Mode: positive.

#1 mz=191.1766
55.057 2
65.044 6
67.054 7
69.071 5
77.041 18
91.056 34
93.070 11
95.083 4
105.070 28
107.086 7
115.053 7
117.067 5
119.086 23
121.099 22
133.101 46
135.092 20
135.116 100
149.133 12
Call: No confident match or formula. Eluted at 0.8 min.

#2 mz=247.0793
65.041 4
65.048 4
67.054 1
91.054 43 C7H7+
105.074 2
107.093 2
109.066 2 C7H9O+
119.085 4 C9H11+
133.062 2
155.015 39 C7H7O2S+ (C7H8 lost)
187.020 3 C11H7OS+ (C3H8O lost)
189.050 4
247.077 100 C14H15O2S+ (precursor)
Call: Ion formula probably C14H15O2S+. Class: Benzene and substituted derivatives. (p = 0.77). Eluted at 0.6 min.
Possible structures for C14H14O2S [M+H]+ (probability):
1-methyl-4-(4-methylphenyl)sulfonylbenzene, Cc1ccc(S(=O)(=O)c2ccc(C)cc2)cc1 0.38
not listed 0.62

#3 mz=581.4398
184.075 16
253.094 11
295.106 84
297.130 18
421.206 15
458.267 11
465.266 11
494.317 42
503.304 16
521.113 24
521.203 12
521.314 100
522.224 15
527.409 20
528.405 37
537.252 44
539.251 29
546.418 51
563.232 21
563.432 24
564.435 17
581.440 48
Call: Mass differences fit H2O to 563.432, 3 H2O to 527.409. Eluted at 1.1 min.

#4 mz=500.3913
88.113 16
119.085 19 C9H11+
163.151 13
187.142 12
205.158 20 C14H21O+
223.170 45 C14H23O2+
249.197 14
261.209 14 C17H27NO+•
277.219 22
279.239 34
365.263 13
401.342 15 C27H45O2+ (CH9NO4 lost)
405.342 11
411.322 15
419.370 14 C24H51O5+ (C4H3NO lost)
429.332 14
447.346 61 C28H47O4+ (2 H2O + NH3 lost)
465.357 100 C28H49O5+ (H2O + NH3 lost)
483.251 12
483.351 28
483.370 62 C28H51O6+ (NH3 lost)
500.391 51 C28H54NO6+ (precursor)
Call: Ion formula probably C28H54NO6+. (p = 0.79). Eluted at 0.9 min.

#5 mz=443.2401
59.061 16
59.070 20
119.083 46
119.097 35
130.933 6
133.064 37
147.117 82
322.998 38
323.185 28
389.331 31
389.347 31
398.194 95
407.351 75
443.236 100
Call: Ion formula probably C26H35O6+. This ion alone may not settle the call. Eluted at 0.9 min.

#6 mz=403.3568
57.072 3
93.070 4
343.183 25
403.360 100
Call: Ion formula probably C27H47O2+. Possibly formed in the source. Eluted at 1.9 min.

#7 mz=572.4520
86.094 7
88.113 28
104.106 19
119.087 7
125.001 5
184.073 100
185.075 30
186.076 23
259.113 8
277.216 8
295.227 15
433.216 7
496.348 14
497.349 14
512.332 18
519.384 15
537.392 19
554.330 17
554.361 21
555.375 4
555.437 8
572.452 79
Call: Fragments with one fitting formula: 104.106 C5H14NO+, 88.113 C5H14N+. Often a marker: 104.106 (choline); isomers are possible. Eluted at 1.5 min.

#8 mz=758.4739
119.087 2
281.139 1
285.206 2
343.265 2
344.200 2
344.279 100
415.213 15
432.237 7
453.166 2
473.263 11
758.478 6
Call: Tentative formulas, best first: C43H69NO8P+ (94% of fragment height). Eluted at 0.7 min.

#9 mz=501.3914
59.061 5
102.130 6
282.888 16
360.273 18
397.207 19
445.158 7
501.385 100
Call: Ion formula probably C32H53O4+. Possibly formed in the source. Eluted at 1.1 min.

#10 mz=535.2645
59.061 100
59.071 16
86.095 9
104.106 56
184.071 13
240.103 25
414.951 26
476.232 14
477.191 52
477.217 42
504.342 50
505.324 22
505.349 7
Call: Fragments with one fitting formula: 104.106 C5H14NO+, 59.061 C2H7N2+. Often a marker: 104.106 (choline); isomers are possible. Eluted at 1.8 min.

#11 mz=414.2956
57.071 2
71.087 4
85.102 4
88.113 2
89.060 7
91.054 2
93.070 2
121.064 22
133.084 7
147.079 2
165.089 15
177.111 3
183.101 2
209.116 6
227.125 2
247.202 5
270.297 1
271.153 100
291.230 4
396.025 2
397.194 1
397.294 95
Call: Tentative formulas, best first: C21H40N3O5+ (91% of fragment height). Fragments with one fitting formula: 89.060 C4H9O2+. Eluted at 1.6 min.

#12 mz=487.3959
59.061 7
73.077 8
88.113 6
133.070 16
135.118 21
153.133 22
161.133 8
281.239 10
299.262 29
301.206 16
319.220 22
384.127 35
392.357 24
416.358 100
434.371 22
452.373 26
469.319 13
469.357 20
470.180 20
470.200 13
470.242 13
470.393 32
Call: Fragments with one fitting formula: 161.133 C12H17+, 73.077 C3H9N2+, 59.061 C2H7N2+. Eluted at 1.1 min.

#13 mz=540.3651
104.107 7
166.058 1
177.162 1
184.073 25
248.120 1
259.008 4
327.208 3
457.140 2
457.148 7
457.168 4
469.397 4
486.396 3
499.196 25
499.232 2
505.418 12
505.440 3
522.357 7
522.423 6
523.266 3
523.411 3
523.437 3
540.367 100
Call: Ion formula probably C26H55NO8P+. This ion alone may not settle the call. Eluted at 1.8 min.

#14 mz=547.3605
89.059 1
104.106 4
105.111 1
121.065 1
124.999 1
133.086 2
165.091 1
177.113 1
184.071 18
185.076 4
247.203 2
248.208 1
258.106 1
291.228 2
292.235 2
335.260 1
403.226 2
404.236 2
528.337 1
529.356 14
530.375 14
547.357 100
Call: Fragments with one fitting formula: 104.106 C5H14NO+, 89.059 C4H9O2+. Often a marker: 104.106 (choline); isomers are possible. Eluted at 1.5 min.

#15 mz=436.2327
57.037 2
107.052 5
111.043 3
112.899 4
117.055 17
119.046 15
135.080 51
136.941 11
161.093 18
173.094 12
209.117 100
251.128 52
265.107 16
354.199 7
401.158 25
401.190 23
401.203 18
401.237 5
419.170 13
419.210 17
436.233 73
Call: Mass differences fit NH3 to 419.210. Fragments with one fitting formula: 117.055 C5H9O3+. Eluted at 0.5 min.

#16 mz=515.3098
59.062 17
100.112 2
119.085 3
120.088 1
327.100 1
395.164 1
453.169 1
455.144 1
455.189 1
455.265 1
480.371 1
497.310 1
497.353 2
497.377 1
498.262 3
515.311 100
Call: Fragments with one fitting formula: 119.085 C9H11+, 100.112 C6H14N+. Eluted at 1.1 min.

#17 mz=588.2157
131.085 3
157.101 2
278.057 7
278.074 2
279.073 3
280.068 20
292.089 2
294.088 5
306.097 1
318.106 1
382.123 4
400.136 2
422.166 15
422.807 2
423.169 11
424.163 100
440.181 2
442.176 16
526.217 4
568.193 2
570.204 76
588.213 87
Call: Tentative formulas, best first: C24H40NNaO12P+ (98% of fragment height). Eluted at 1.0 min.

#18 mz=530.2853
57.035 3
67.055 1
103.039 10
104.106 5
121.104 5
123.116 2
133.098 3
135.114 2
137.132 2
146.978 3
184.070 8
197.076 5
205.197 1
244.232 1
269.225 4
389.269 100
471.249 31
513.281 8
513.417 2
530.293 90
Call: Mass differences fit C2H8NO4P to 389.269. Fragments with one fitting formula: 103.039 C4H7O3+. Eluted at 1.5 min.

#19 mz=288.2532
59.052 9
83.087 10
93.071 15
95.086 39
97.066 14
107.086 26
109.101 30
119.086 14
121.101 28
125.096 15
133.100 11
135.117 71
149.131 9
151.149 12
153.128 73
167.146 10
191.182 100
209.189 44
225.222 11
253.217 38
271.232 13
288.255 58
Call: Mass differences fit H2O + NH3 to 253.217. Fragments with one fitting formula: 83.087 C6H11+. Eluted at 0.9 min.

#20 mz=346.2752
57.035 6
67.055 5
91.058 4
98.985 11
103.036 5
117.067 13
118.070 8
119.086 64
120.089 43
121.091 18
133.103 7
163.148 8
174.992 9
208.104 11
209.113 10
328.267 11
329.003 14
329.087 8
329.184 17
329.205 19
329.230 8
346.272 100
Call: Ion formula probably C22H36NO2+. A better scan would help confirm this. Eluted at 1.6 min.

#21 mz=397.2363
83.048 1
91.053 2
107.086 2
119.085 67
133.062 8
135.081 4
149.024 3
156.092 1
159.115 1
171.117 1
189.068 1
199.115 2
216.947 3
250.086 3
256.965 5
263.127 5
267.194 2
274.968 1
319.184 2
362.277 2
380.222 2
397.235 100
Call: Fragments with one fitting formula: 135.081 C9H11O+, 119.085 C9H11+. Eluted at 0.8 min.

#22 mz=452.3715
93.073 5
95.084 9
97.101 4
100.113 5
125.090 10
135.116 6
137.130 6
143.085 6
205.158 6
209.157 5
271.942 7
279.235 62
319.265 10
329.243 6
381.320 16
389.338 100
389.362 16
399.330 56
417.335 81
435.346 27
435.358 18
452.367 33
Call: Ion formula probably C27H50NO4+. This spectrum alone may not be enough to confirm it. Eluted at 1.7 min.

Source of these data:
Species: Homo sapiens
Material: plasma
Time: visit 3
Clinical group: metabolic syndrome
Title: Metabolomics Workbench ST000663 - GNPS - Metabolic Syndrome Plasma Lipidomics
Keywords: Metabolomics Workbench, ST000663, MS analysis
